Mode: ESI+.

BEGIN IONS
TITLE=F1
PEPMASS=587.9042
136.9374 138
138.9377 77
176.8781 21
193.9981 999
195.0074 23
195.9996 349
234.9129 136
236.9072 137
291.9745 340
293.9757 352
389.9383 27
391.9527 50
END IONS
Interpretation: Reads as inorganic or metal-containing ion. (p = 0.80). Retention time: 291 s.

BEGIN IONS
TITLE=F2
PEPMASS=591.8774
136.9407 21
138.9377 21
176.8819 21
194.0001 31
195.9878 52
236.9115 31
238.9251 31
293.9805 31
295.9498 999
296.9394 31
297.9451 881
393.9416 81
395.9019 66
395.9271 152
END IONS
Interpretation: Reads as inorganic or metal-containing ion. (p = 0.80). Retention time: 291 s.

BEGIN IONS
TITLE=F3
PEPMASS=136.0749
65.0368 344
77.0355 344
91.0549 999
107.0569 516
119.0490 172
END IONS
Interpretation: The ion is C8H10NO+. Possibly formed in the source. Much of the strong signal is not assigned to this ion. Retention time: 292 s.

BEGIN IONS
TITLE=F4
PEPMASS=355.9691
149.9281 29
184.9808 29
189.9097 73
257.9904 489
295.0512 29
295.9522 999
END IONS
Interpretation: Reads as inorganic or metal-containing ion. (p = 0.80). Retention time: 292 s.

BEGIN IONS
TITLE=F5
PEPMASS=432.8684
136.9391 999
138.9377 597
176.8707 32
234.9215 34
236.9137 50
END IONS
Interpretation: Reads as inorganic or metal-containing ion. (p = 0.80). Retention time: 292 s.

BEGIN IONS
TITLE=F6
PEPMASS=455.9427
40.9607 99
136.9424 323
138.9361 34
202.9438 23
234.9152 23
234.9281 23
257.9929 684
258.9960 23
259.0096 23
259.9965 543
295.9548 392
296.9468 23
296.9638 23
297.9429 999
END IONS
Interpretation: Reads as inorganic or metal-containing ion. This scan alone may not settle the call. (p = 0.78). Retention time: 292 s.

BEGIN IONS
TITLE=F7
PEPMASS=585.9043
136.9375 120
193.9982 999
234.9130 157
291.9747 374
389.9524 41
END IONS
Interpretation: Reads as inorganic or metal-containing ion. (p = 0.80). Retention time: 292 s.

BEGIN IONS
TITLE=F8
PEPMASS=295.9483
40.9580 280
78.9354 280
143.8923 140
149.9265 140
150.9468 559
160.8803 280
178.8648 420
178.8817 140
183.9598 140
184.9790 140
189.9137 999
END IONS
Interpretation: Reads as inorganic or metal-containing ion. (p = 0.65). Retention time: 293 s.

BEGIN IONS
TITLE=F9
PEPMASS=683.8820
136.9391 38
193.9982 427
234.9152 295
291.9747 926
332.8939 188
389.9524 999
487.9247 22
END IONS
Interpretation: Reads as inorganic or metal-containing ion. (p = 0.80). Retention time: 293 s.

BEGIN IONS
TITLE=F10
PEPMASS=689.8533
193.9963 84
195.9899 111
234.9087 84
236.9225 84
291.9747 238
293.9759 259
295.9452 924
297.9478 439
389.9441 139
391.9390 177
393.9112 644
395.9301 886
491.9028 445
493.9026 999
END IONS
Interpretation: Reads as inorganic or metal-containing ion. (p = 0.65). Retention time: 293 s.

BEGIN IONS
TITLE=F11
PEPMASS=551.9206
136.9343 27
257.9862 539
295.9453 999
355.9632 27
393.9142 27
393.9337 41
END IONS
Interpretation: Reads as inorganic or metal-containing ion. (p = 0.80). Retention time: 294 s.

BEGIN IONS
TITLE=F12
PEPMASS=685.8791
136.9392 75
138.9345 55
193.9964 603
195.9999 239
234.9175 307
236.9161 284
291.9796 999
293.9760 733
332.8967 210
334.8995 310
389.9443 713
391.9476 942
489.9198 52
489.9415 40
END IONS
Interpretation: Reads as inorganic or metal-containing ion. (p = 0.80). Retention time: 294 s.

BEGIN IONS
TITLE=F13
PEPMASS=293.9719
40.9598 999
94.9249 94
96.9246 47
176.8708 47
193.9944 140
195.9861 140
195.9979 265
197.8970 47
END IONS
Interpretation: Reads as inorganic or metal-containing ion. (p = 0.80). Retention time: 294 s.

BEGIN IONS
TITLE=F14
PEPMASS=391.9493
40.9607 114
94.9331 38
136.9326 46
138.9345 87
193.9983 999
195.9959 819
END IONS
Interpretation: Formula candidates: C10H8N3O8P2S+ (77% of fragment height). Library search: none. Retention time: 294 s.

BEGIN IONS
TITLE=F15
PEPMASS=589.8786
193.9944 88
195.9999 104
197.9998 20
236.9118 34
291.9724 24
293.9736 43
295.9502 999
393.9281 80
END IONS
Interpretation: Reads as inorganic or metal-containing ion. (p = 0.80). Retention time: 294 s.

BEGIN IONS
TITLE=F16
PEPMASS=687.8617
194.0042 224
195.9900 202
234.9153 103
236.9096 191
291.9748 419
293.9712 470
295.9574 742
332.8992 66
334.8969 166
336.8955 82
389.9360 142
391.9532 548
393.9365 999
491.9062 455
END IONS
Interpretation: Reads as inorganic or metal-containing ion. (p = 0.80). Retention time: 295 s.

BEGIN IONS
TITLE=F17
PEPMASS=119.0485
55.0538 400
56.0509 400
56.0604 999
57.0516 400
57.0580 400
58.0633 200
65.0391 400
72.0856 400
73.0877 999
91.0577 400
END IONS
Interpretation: Tentative composition C8H7O+. Possibly formed in the source. Much of the strong signal is not assigned to this ion. Retention time: 296 s.

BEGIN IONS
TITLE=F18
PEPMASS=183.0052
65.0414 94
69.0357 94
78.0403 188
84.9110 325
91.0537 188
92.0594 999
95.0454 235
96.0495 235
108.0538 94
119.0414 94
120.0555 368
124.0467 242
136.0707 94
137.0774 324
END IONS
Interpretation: Tentative composition C6H8KO4+. This ion alone may not settle the call. Much of the strong signal is not assigned to this ion. Retention time: 296 s.

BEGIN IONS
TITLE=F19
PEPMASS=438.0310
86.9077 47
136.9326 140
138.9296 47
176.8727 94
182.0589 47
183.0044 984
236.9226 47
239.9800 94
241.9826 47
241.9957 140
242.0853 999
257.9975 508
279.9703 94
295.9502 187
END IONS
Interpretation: Formula candidates: C12H19NNaO11P2+ (88% of fragment height). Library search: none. Retention time: 296 s.

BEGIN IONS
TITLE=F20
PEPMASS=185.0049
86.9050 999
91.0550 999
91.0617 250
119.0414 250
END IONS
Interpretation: Reads as inorganic or metal-containing ion. This scan alone may not settle the call. (p = 0.78). Retention time: 296 s.

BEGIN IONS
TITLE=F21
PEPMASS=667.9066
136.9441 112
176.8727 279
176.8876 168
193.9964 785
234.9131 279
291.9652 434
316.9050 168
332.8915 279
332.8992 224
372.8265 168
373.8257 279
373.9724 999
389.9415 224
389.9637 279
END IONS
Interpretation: Reads as inorganic or metal-containing ion. (p = 0.65). Retention time: 297 s.

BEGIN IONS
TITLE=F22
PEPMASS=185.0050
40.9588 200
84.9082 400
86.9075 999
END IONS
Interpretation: Reads as inorganic or metal-containing ion. (p = 0.80). Retention time: 298 s.

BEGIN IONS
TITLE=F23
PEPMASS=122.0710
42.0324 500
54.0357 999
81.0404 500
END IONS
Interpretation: The ion is C6H8N3+. This scan alone may not settle the call. Much of the strong signal is not assigned to this ion. Retention time: 299 s.

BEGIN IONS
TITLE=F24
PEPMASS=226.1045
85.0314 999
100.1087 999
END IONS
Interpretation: The ion is C9H17NNaO4+. This ion alone may not settle the call. Much of the strong signal is not assigned to this ion. Retention time: 299 s.

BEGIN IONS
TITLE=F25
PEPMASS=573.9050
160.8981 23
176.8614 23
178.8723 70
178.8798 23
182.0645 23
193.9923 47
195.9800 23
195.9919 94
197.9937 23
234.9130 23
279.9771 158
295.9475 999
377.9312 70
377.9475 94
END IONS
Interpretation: Reads as inorganic or metal-containing ion. (p = 0.65). Retention time: 299 s.

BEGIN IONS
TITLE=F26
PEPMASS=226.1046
57.0325 101 C3H5O+
58.0622 101
60.0796 101 C3H10N+ protonated trimethylamine
85.0275 999
85.0366 304
100.1045 101
209.1401 101
END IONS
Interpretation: [M+Na]+ of C9H17NO4, probably Acetylcarnitine, CC(=O)OC(CC(=O)O)C[N+](C)(C)C. Class: Carboxylic acids and derivatives. This ion alone may not settle the call. (p = 0.75). Retention time: 300 s.

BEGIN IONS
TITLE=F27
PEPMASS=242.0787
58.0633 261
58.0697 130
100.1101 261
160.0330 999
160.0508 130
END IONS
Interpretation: The ion is C9H17KNO4+. This ion alone may not settle the call. Much of the strong signal is not assigned to this ion. Retention time: 300 s.

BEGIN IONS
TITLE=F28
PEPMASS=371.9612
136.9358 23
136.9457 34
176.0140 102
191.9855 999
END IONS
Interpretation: Reads as inorganic or metal-containing ion. (p = 0.80). Retention time: 300 s.

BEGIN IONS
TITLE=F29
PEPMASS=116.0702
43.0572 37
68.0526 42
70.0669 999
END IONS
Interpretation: The ion is C5H10NO2+. Retention time: 300 s.

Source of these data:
Sample origin: Homo sapiens
Mass spectrometer: ABI Sciex 6600 TripleTOF
Strain: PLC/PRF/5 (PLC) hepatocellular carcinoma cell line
Material: Cultured cells
Genotype: circLARP2 knockout
This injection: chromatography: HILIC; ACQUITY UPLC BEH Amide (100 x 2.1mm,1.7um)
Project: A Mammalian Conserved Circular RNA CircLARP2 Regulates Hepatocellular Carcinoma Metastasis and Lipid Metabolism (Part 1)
